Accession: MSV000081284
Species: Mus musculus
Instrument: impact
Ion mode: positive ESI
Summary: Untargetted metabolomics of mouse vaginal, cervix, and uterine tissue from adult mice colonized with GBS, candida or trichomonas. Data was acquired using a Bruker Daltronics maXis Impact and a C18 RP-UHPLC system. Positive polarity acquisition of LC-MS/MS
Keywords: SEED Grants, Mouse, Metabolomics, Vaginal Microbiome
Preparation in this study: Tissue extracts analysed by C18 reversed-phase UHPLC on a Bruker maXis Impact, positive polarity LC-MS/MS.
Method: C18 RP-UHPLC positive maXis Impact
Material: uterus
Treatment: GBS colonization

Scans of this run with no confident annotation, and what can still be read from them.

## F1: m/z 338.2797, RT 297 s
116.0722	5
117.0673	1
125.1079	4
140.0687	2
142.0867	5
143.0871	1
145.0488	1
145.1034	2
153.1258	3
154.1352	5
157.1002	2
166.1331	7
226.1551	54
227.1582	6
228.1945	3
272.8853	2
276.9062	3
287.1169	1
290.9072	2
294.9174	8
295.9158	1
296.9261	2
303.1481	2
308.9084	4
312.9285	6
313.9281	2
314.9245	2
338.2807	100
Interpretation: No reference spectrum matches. Formula: undetermined. By mass alone: 142.0867 C7H12NO2+, 125.1079 C7H13N2+.

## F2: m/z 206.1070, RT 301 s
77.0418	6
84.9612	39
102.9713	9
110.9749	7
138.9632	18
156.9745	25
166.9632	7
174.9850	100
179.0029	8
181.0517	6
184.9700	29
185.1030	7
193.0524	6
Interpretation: Likely inorganic or metal-containing ion.

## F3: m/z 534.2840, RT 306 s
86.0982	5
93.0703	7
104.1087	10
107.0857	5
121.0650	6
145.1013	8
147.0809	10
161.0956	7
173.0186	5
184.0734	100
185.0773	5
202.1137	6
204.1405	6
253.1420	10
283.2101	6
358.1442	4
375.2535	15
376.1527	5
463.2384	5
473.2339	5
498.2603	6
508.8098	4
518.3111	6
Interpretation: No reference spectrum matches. Formula: undetermined. By mass alone: 145.1013 C11H13+, 121.0650 C8H9O+, 93.0703 C7H9+.

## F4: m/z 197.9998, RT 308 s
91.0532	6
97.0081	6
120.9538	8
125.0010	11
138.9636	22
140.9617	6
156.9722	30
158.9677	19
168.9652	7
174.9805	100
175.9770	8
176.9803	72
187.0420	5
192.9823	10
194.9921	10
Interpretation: Likely inorganic or metal-containing ion.

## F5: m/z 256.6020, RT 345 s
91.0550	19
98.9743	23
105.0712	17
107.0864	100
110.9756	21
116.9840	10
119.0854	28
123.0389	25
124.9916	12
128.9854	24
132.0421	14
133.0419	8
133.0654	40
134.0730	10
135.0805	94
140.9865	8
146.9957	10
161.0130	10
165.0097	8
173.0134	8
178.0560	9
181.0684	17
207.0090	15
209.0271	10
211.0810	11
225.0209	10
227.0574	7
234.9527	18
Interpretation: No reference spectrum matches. Formula: undetermined.

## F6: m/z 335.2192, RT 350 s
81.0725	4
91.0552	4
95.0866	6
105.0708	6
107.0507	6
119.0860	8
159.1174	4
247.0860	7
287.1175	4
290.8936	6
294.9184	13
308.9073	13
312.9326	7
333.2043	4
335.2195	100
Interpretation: Best ion formula, uncertain: C18H32NaO4+. This spectrum alone may not be enough to confirm it.

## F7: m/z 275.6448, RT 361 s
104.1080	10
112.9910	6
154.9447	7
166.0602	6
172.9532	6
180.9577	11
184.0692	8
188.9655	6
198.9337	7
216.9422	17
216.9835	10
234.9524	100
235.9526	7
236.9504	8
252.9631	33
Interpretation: Likely inorganic or metal-containing ion.

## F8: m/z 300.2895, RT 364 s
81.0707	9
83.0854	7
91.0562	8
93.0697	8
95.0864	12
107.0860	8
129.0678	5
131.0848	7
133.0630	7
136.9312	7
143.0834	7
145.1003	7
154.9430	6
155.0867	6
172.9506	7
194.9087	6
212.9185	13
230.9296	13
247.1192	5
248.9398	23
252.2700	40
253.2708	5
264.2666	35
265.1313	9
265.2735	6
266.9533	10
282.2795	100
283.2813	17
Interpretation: Tentatively the lipid SPB 18:1;O2 (C18H37NO2, [M+H]+).
Fragment ions: 81.0707: C6H9+; 83.0854: C6H11+; 93.0697: C7H9+; 95.0864: C7H11+; 107.0860: C8H11+; 252.2700: C17H34N+ (CH4O2 lost); 282.2795: C18H36NO+ (H2O lost)

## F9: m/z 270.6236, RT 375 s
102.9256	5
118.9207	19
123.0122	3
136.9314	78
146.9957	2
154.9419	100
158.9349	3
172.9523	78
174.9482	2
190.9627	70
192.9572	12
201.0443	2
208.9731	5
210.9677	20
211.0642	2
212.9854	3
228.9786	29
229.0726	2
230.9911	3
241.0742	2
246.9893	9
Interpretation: Likely inorganic or metal-containing ion.

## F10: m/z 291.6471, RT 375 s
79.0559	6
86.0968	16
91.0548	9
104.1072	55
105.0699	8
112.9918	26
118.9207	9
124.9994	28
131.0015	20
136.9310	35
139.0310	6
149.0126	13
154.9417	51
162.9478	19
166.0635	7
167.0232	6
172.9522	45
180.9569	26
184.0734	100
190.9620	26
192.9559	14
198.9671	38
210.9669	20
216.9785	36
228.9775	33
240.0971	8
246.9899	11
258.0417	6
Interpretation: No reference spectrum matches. Formula: undetermined. By mass alone: 91.0548 C7H7+, 86.0968 C5H12N+.

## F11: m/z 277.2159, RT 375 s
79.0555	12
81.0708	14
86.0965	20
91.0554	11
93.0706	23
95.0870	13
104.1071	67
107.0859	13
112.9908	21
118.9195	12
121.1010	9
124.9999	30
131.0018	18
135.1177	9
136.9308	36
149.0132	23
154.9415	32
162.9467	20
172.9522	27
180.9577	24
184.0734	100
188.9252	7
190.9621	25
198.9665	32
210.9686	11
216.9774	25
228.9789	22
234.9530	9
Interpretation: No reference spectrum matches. Formula: undetermined. By mass alone: 135.1177 C10H15+, 121.1010 C9H13+, 107.0859 C8H11+, 93.0706 C7H9+, 86.0965 C5H12N+.

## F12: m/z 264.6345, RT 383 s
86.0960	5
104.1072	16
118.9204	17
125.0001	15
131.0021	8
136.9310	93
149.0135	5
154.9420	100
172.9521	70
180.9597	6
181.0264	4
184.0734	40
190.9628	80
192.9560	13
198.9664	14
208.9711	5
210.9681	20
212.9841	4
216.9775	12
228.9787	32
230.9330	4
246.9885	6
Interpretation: Likely inorganic or metal-containing ion.

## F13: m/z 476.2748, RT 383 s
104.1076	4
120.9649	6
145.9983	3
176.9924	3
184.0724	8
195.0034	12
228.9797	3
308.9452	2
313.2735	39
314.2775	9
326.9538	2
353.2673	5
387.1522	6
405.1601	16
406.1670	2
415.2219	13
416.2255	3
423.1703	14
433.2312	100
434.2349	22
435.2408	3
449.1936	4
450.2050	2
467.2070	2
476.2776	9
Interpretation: Composition C21H44NNaO7P+; not identified further.

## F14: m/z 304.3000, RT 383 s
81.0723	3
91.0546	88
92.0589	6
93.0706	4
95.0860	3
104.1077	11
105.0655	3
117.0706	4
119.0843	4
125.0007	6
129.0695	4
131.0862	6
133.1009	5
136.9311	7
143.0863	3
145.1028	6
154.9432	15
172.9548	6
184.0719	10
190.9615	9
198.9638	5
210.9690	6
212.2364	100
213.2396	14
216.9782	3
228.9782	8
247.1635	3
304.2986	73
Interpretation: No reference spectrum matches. Formula: undetermined. By mass alone: 104.1077 C5H14NO+, 91.0546 C7H7+.

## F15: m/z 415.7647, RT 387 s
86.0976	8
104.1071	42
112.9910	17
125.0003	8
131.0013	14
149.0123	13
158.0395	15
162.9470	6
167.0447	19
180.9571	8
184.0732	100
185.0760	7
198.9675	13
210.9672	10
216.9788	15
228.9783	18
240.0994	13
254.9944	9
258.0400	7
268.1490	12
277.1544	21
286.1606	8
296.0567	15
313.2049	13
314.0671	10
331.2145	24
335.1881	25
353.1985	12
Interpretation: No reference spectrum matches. Formula: undetermined. By mass alone: 104.1071 C5H14NO+.
